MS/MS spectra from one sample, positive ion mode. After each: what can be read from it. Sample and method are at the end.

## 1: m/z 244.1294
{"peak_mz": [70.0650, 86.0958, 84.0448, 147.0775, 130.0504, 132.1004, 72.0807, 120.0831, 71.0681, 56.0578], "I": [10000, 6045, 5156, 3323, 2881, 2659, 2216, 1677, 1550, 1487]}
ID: C10H18N3O4+; most likely C10H17N3O4 as [M+H]+. No structure assigned. Class: Carboxylic acids and derivatives. Estimated probability 0.82. Elutes at 7.9 min.
Fragment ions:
  m/z 70.0650 C4H8N+ (C6H10N2O4 lost)
  m/z 72.0807 C4H10N+ (C6H8N2O4 lost)
  m/z 84.0448 C4H6NO+ (C6H12N2O3 lost)
  m/z 86.0958 C5H12N+ (C5H6N2O4 lost)
  m/z 130.0504 C5H8NO3+ (C5H10N2O lost)
  m/z 147.0775 C5H11N2O3+ (C5H7NO lost)
Structure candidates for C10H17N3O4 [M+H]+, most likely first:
  Pro-Gln, NC(=O)CCC(NC(=O)C1CCCN1)C(=O)O 14%
  CNC(=O)C(CC(=O)O)NC(=O)C1CCCN1 (in silico) 3%
  something else 83%

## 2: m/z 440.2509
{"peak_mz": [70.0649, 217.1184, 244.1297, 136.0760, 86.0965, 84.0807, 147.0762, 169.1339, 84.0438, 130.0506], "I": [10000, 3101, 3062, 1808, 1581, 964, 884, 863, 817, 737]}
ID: C20H34N5O6+; most likely C20H33N5O6 as [M+H]+. No structure assigned. Class: Polypeptides. Estimated probability 0.90. Elutes at 7.9 min.
Fragment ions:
  m/z 70.0649 C4H8N+
  m/z 84.0438 C4H6NO+
  m/z 84.0807 C5H10N+
  m/z 86.0965 C5H12N+
  m/z 130.0506 C5H8NO3+
  m/z 136.0760 C8H10NO+
  m/z 147.0762 C5H11N2O3+
  m/z 169.1339 C9H17N2O+
  m/z 217.1184 C9H17N2O4+
  m/z 244.1297 C10H18N3O4+ (C10H16N2O2 lost)
Structure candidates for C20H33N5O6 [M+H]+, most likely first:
  CC(C)C(NC(=O)C1CCCN1)C(=O)N1CCCC1C(=O)NC(CCC(N)=O)C(=O)O (in silico) 16%
  CC(C)C(N)C(=O)N1CCCC1C(=O)N1CCCC1C(=O)NC(CCC(N)=O)C(=O)O (in silico) 3%
  something else 81%

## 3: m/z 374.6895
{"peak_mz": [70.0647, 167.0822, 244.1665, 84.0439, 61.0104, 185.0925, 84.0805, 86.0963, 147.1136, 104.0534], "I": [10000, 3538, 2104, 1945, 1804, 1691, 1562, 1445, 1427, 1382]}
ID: Low-mass fragments fit 167.0822 C8H11N2O2+, 86.0963 C5H12N+, 84.0805 C5H10N+, 84.0439 C4H6NO+, 70.0647 C4H8N+. Often a marker: 84.0805 (lysine or pipecolate immonium), 84.0439 (glutamate or glutamine fragment), 70.0647 (proline immonium); isomers are possible. Formula: undetermined. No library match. Elutes at 7.9 min.

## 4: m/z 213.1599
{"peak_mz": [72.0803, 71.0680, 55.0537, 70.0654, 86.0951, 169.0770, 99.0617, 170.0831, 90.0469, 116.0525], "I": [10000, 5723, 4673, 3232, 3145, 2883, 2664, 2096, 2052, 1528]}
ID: Composition C11H21N2O2+; not identified further. Elutes at 7.9 min.

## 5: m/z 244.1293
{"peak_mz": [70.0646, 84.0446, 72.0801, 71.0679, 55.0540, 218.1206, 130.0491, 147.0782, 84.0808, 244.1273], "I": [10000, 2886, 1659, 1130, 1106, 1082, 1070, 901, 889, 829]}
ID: C10H18N3O4+; most likely C10H17N3O4 as [M+H]+. No structure assigned. Class: Carboxylic acids and derivatives. Estimated probability 0.79. Elutes at 7.9 min.
Fragment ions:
  m/z 55.0540 C4H7+ (C6H11N3O4 lost)
  m/z 70.0646 C4H8N+ (C6H10N2O4 lost)
  m/z 72.0801 C4H10N+ (C6H8N2O4 lost)
  m/z 84.0446 C4H6NO+ (C6H12N2O3 lost)
  m/z 84.0808 C5H10N+ (C5H8N2O4 lost)
  m/z 130.0491 C5H8NO3+ (C5H10N2O lost)
  m/z 244.1273 C10H18N3O4+ (precursor)

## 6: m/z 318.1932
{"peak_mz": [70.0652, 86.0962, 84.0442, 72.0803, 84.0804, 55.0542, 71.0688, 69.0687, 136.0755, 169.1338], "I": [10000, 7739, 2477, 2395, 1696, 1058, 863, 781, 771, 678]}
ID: Low-mass fragments fit 169.1338 C9H17N2O+, 86.0962 C5H12N+, 84.0804 C5H10N+, 84.0442 C4H6NO+, 72.0803 C4H10N+, 70.0652 C4H8N+, 55.0542 C4H7+. Often a marker: 86.0962 (leucine or isoleucine immonium), 84.0804 (lysine or pipecolate immonium), 84.0442 (glutamate or glutamine fragment); isomers are possible. Formula: undetermined. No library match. Elutes at 7.9 min.

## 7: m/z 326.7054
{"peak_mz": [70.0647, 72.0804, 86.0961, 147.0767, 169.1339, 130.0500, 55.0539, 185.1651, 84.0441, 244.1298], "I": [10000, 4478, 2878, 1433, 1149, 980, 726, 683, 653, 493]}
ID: Low-mass fragments fit 86.0961 C5H12N+, 84.0441 C4H6NO+, 72.0804 C4H10N+, 70.0647 C4H8N+, 55.0539 C4H7+. Often a marker: 86.0961 (leucine or isoleucine immonium), 70.0647 (proline immonium); isomers are possible. Formula: undetermined. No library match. Elutes at 7.9 min.

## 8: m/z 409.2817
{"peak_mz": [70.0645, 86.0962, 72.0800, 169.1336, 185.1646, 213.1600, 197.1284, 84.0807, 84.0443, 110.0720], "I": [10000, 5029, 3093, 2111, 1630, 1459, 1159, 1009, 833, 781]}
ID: Best ion formula, uncertain: C21H37N4O4+. Another ion of the same compound would help confirm this. Estimated probability 0.63. Elutes at 7.9 min.
Fragment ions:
  m/z 70.0645 C4H8N+
  m/z 72.0800 C4H10N+
  m/z 84.0443 C4H6NO+
  m/z 84.0807 C5H10N+
  m/z 86.0962 C5H12N+
  m/z 110.0720 C5H8N3+
  m/z 169.1336 C9H17N2O+
  m/z 185.1646 C10H21N2O+
  m/z 197.1284 C10H17N2O2+
  m/z 213.1600 C11H21N2O2+ (C10H16N2O2 lost)

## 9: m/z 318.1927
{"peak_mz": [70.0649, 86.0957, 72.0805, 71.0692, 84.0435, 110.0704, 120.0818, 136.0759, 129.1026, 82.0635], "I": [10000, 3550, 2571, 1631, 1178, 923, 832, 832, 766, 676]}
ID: Best ion formula, uncertain: C16H24N5O2+. Estimated probability 0.57. Elutes at 7.9 min.
Fragment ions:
  m/z 70.0649 C4H8N+
  m/z 72.0805 C4H10N+
  m/z 86.0957 C5H12N+
  m/z 120.0818 C8H10N+ (C8H14N4O2 lost)
  m/z 129.1026 C6H13N2O+ (C10H11N3O lost)
  m/z 136.0759 C8H10NO+ (C8H14N4O lost)

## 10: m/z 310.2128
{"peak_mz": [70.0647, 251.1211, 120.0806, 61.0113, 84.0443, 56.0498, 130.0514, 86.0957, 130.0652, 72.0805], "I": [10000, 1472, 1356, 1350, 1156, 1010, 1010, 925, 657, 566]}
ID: Best ion formula, uncertain: C16H28N3O3+. Estimated probability 0.51. Elutes at 7.9 min.
Fragment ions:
  m/z 56.0498 C3H6N+
  m/z 70.0647 C4H8N+
  m/z 72.0805 C4H10N+
  m/z 84.0443 C4H6NO+
  m/z 86.0957 C5H12N+
  m/z 120.0806 C8H10N+ (C8H18N2O3 lost)
  m/z 130.0652 C9H8N+ (C7H20N2O3 lost)

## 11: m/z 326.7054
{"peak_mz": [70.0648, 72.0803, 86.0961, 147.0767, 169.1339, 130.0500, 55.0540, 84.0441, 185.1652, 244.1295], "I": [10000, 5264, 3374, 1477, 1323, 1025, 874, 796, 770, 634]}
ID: Low-mass fragments fit 86.0961 C5H12N+, 84.0441 C4H6NO+, 72.0803 C4H10N+, 70.0648 C4H8N+, 55.0540 C4H7+. Often a marker: 86.0961 (leucine or isoleucine immonium), 70.0648 (proline immonium); isomers are possible. Formula: undetermined. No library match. Elutes at 7.9 min.

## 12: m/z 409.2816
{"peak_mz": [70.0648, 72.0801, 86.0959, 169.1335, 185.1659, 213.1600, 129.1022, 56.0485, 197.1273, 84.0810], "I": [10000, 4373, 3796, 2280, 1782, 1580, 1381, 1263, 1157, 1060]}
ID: Best ion formula, uncertain: C21H37N4O4+. Another ion of the same compound would help confirm this. Estimated probability 0.60. Elutes at 7.9 min.
Fragment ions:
  m/z 70.0648 C4H8N+
  m/z 72.0801 C4H10N+
  m/z 84.0810 C5H10N+
  m/z 86.0959 C5H12N+
  m/z 129.1022 C6H13N2O+
  m/z 169.1335 C9H17N2O+
  m/z 185.1659 C10H21N2O+
  m/z 213.1600 C11H21N2O2+ (C10H16N2O2 lost)

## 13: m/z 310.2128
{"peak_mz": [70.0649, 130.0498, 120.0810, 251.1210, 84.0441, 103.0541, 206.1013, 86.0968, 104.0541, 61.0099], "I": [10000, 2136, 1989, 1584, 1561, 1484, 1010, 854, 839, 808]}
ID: Best ion formula, uncertain: C16H28N3O3+. Estimated probability 0.51. Elutes at 7.9 min.
Fragment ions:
  m/z 70.0649 C4H8N+
  m/z 84.0441 C4H6NO+
  m/z 86.0968 C5H12N+
  m/z 103.0541 C8H7+
  m/z 120.0810 C8H10N+ (C8H18N2O3 lost)
  m/z 130.0498 C5H8NO3+ (C11H20N2 lost)

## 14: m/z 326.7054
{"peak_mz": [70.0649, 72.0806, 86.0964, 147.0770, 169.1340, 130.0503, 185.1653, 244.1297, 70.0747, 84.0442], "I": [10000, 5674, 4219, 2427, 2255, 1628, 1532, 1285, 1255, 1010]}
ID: Low-mass fragments fit 86.0964 C5H12N+, 84.0442 C4H6NO+, 72.0806 C4H10N+, 70.0649 C4H8N+. Often a marker: 86.0964 (leucine or isoleucine immonium), 70.0649 (proline immonium); isomers are possible. Formula: undetermined. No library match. Elutes at 7.9 min.

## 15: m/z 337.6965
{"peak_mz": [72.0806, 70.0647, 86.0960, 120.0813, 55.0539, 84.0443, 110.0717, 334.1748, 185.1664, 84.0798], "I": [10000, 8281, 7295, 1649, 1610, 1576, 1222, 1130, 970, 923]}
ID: Low-mass fragments fit 120.0813 C8H10N+, 110.0717 C5H8N3+, 86.0960 C5H12N+, 84.0443 C4H6NO+, 72.0806 C4H10N+, 70.0647 C4H8N+, 55.0539 C4H7+. Often a marker: 120.0813 (phenylalanine immonium), 86.0960 (leucine or isoleucine immonium), 84.0443 (glutamate or glutamine fragment); isomers are possible. Formula: undetermined. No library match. Elutes at 7.9 min.

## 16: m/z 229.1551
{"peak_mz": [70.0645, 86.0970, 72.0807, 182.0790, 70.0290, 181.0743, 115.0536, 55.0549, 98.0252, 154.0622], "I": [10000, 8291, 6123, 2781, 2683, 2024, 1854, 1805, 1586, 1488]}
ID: Best ion formula, uncertain: C11H21N2O3+. Class: Carboxylic acids and derivatives. May be an in-source fragment. Estimated probability 0.89. Elutes at 7.9 min.
Fragment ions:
  m/z 55.0549 C4H7+ (C7H14N2O3 lost)
  m/z 70.0290 C3H4NO+ (C8H17NO2 lost)
  m/z 70.0645 C4H8N+ (C7H13NO3 lost)
  m/z 72.0807 C4H10N+ (C7H11NO3 lost)
  m/z 86.0970 C5H12N+ (C6H9NO3 lost)
  m/z 115.0536 C9H7+ (C2H14N2O3 lost)
  m/z 154.0622 C8H10O3+•

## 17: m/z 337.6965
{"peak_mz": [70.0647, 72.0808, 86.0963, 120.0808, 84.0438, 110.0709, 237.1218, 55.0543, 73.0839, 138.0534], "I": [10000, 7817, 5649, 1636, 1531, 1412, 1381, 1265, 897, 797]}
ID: Low-mass fragments fit 120.0808 C8H10N+, 110.0709 C5H8N3+, 86.0963 C5H12N+, 72.0808 C4H10N+, 70.0647 C4H8N+, 55.0543 C4H7+. Often a marker: 120.0808 (phenylalanine immonium), 86.0963 (leucine or isoleucine immonium), 70.0647 (proline immonium); isomers are possible. Formula: undetermined. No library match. Elutes at 7.9 min.

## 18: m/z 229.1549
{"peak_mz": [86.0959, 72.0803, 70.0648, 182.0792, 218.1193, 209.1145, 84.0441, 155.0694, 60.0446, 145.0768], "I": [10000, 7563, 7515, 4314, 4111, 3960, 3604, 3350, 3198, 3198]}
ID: Best ion formula, uncertain: C11H21N2O3+. Class: Carboxylic acids and derivatives. Estimated probability 0.83. Elutes at 7.9 min.
Fragment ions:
  m/z 60.0446 C2H6NO+ (C9H15NO2 lost)
  m/z 70.0648 C4H8N+ (C7H13NO3 lost)
  m/z 72.0803 C4H10N+ (C7H11NO3 lost)
  m/z 84.0441 C4H6NO+ (C7H15NO2 lost)
  m/z 86.0959 C5H12N+ (C6H9NO3 lost)
  m/z 145.0768 C9H9N2+ (C2H12O3 lost)

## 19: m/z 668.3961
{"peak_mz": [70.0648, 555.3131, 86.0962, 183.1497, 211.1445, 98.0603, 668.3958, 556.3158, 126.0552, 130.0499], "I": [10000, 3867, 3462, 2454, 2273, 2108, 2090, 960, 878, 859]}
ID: Tentatively CCC(C)C(N)C(=O)N1CCCC1C(=O)N1CCCC1C(=O)NC(CC(C)C)C(=O)NC(C(=O)NC(CCC(N)=O)C(=O)O)C(C)O or a related isomer (C31H53N7O9, [M+H]+). Class: Polypeptides. Estimated probability 0.52. Elutes at 8.0 min.
Fragment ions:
  m/z 70.0648 C4H8N+
  m/z 86.0962 C5H12N+
  m/z 98.0603 C5H8NO+
  m/z 126.0552 C6H8NO2+
  m/z 130.0499 C5H8NO3+
  m/z 183.1497 C10H19N2O+
  m/z 211.1445 C11H19N2O2+
  m/z 555.3131 C25H43N6O8+ (C6H11NO lost)
  m/z 668.3958 C31H54N7O9+ (precursor)
Structure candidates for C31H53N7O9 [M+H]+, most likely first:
  CCC(C)C(N)C(=O)N1CCCC1C(=O)N1CCCC1C(=O)NC(CC(C)C)C(=O)NC(C(=O)NC(CCC(N)=O)C(=O)O)C(C)O 20%
  something else 80%

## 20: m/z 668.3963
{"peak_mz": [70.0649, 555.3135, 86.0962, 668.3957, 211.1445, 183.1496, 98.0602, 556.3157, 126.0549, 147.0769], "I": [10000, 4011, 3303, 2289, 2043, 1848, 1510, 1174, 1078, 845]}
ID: Tentatively CCC(C)C(N)C(=O)N1CCCC1C(=O)N1CCCC1C(=O)NC(CC(C)C)C(=O)NC(C(=O)NC(CCC(N)=O)C(=O)O)C(C)O or a related isomer (C31H53N7O9, [M+H]+). Class: Polypeptides. Estimated probability 0.52. Elutes at 8.0 min.
Fragment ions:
  m/z 70.0649 C4H8N+
  m/z 86.0962 C5H12N+
  m/z 98.0602 C5H8NO+
  m/z 126.0549 C6H8NO2+
  m/z 147.0769 C5H11N2O3+
  m/z 183.1496 C10H19N2O+
  m/z 211.1445 C11H19N2O2+
  m/z 555.3135 C25H43N6O8+ (C6H11NO lost)
  m/z 668.3957 C31H54N7O9+ (precursor)
Structure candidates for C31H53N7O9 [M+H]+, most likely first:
  CCC(C)C(N)C(=O)N1CCCC1C(=O)N1CCCC1C(=O)NC(CC(C)C)C(=O)NC(C(=O)NC(CCC(N)=O)C(=O)O)C(C)O 20%
  something else 80%

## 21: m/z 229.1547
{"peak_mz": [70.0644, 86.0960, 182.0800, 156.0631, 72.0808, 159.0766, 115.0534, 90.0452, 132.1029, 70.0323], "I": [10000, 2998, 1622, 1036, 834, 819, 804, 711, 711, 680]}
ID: C11H21N2O3+; most likely C11H20N2O3 as [M+H]+. No structure assigned. Class: Carboxylic acids and derivatives. Estimated probability 0.85. Elutes at 8.0 min.
Fragment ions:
  m/z 70.0644 C4H8N+ (C7H13NO3 lost)
  m/z 72.0808 C4H10N+ (C7H11NO3 lost)
  m/z 86.0960 C5H12N+ (C6H9NO3 lost)
  m/z 115.0534 C9H7+ (C2H14N2O3 lost)
  m/z 132.1029 C6H14NO2+ (C5H7NO lost)
  m/z 159.0766 C6H11N2O3+ (C5H10 lost)

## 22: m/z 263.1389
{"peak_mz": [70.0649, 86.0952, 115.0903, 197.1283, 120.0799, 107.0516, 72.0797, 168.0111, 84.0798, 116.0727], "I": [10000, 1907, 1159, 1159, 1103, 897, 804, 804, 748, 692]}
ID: C14H19N2O3+; most likely C14H18N2O3 as [M+H]+. No structure assigned. Class: Carboxylic acids and derivatives. Estimated probability 0.83. Elutes at 8.0 min.
Fragment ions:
  m/z 70.0649 C4H8N+ (C10H11NO3 lost)
  m/z 197.1283 C10H17N2O2+ (C4H2O lost)

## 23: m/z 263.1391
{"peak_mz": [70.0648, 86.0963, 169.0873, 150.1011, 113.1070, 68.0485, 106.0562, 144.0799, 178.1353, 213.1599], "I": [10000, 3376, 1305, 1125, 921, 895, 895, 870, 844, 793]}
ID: C14H19N2O3+; most likely C14H18N2O3 as [M+H]+. No structure assigned. A better scan would help confirm this. Estimated probability 0.74. Elutes at 8.0 min.
Fragment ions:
  m/z 70.0648 C4H8N+ (C10H11NO3 lost)
  m/z 86.0963 C5H12N+ (C9H7NO3 lost)
  m/z 113.1070 C6H13N2+ (C8H6O3 lost)

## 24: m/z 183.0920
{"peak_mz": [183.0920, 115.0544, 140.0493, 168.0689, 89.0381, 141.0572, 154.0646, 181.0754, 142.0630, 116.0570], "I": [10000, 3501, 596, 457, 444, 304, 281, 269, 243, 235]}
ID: [M+H]+ of C12H10N2, probably Harman, Cc1nccc2c1[nH]c1ccccc12. Class: Harmala alkaloids. Estimated probability 0.81. Elutes at 8.0 min.
Fragment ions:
  m/z 89.0381 C7H5+ (C5H6N2 lost)
  m/z 115.0544 C9H7+ (C3H4N2 lost)
  m/z 140.0493 C10H6N+ (C2H5N lost)
  m/z 154.0646 C11H8N+ (CH3N lost)
  m/z 168.0689 C11H8N2+•
  m/z 183.0920 C12H11N2+ (precursor)
Structure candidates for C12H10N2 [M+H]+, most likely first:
  Harman, Cc1nccc2c1[nH]c1ccccc12 81%
  something else 19%

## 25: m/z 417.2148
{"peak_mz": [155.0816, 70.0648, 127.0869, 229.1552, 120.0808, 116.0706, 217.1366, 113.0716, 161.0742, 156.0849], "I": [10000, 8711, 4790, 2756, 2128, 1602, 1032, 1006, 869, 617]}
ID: C21H29N4O5+; most likely C21H28N4O5 as [M+H]+. No structure assigned. Estimated probability 0.90. Elutes at 8.0 min.
Fragment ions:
  m/z 70.0648 C4H8N+
  m/z 113.0716 C5H9N2O+
  m/z 116.0706 C5H10NO2+
  m/z 120.0808 C8H10N+
  m/z 127.0869 C6H11N2O+
  m/z 155.0816 C7H11N2O2+
  m/z 229.1552 C11H21N2O3+ (C10H8N2O2 lost)
Structure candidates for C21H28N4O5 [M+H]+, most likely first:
  NCC(=O)N1CCCC1C(=O)NC(Cc1ccccc1)C(=O)N1CCCC1C(=O)O (in silico) 19%
  something else 81%

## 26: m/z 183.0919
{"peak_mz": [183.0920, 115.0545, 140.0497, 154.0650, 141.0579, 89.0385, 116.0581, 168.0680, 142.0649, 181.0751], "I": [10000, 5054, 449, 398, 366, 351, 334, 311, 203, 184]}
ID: [M+H]+ of C12H10N2, probably Harman, Cc1nccc2c1[nH]c1ccccc12. Class: Harmala alkaloids. Estimated probability 0.81. Elutes at 8.0 min.
Fragment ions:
  m/z 89.0385 C7H5+ (C5H6N2 lost)
  m/z 115.0545 C9H7+ (C3H4N2 lost)
  m/z 140.0497 C10H6N+ (C2H5N lost)
  m/z 142.0649 C10H8N+ (C2H3N lost)
  m/z 154.0650 C11H8N+ (CH3N lost)
  m/z 183.0920 C12H11N2+ (precursor)
Structure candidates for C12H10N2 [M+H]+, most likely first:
  Harman, Cc1nccc2c1[nH]c1ccccc12 81%
  something else 19%

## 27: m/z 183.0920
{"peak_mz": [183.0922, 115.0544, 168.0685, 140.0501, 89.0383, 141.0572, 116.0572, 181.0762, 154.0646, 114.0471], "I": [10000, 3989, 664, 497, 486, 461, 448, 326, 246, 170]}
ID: [M+H]+ of C12H10N2, probably Harman, Cc1nccc2c1[nH]c1ccccc12. Class: Harmala alkaloids. Estimated probability 0.81. Elutes at 8.0 min.
Fragment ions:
  m/z 89.0383 C7H5+ (C5H6N2 lost)
  m/z 115.0544 C9H7+ (C3H4N2 lost)
  m/z 140.0501 C10H6N+ (C2H5N lost)
  m/z 141.0572 C10H7N+•
  m/z 154.0646 C11H8N+ (CH3N lost)
  m/z 168.0685 C11H8N2+•
  m/z 183.0922 C12H11N2+ (precursor)
Structure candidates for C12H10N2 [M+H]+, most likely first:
  Harman, Cc1nccc2c1[nH]c1ccccc12 81%
  something else 19%

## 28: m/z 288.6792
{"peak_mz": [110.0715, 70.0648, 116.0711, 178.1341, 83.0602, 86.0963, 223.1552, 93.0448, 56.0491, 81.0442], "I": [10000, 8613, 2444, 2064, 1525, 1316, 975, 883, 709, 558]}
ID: Low-mass fragments fit 86.0963 C5H12N+, 83.0602 C4H7N2+, 81.0442 C4H5N2+, 70.0648 C4H8N+, 56.0491 C3H6N+. Often a marker: 70.0648 (proline immonium); isomers are possible. Formula: undetermined. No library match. Elutes at 8.0 min.

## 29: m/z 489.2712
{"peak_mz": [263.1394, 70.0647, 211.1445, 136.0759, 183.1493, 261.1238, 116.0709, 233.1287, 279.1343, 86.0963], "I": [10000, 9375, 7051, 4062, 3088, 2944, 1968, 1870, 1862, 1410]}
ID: Tentatively CC(C)CC(N)C(=O)N1CCCC1C(=O)NC(Cc1ccc(O)cc1)C(=O)N1CCCC1C(=O)O or a related isomer (C25H36N4O6, [M+H]+). Class: Polypeptides. Estimated probability 0.63. Elutes at 8.0 min.
Fragment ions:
  m/z 70.0647 C4H8N+
  m/z 86.0963 C5H12N+
  m/z 116.0709 C5H10NO2+
  m/z 136.0759 C8H10NO+
  m/z 183.1493 C10H19N2O+
  m/z 211.1445 C11H19N2O2+
  m/z 233.1287 C13H17N2O2+
  m/z 261.1238 C14H17N2O3+
  m/z 263.1394 C14H19N2O3+
  m/z 279.1343 C14H19N2O4+
Structure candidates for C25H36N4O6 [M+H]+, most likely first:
  CC(C)CC(N)C(=O)N1CCCC1C(=O)NC(Cc1ccc(O)cc1)C(=O)N1CCCC1C(=O)O 63%
  CCC(C)C(N)C(=O)N1CCCC1C(=O)NC(Cc1ccc(O)cc1)C(=O)N1CCCC1C(=O)O (in silico) 4%
  something else 33%

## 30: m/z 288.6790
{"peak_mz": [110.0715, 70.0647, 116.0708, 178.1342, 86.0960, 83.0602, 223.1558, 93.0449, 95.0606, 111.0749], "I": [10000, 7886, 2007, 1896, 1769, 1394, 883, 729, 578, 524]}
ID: Low-mass fragments fit 86.0960 C5H12N+, 83.0602 C4H7N2+, 70.0647 C4H8N+. Often a marker: 86.0960 (leucine or isoleucine immonium), 70.0647 (proline immonium); isomers are possible. Formula: undetermined. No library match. Elutes at 8.0 min.

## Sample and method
Species: Pseudomonas aeruginosa
Instrument: timsTOF Pro
Sample: strain: isolate ESP027; method: reversed-phase C18 LC-MS, ESI positive, timsTOF Pro; material: bacterial cell pellet; time: grown to OD600 about 2; medium: LB medium; extract: methanol
Data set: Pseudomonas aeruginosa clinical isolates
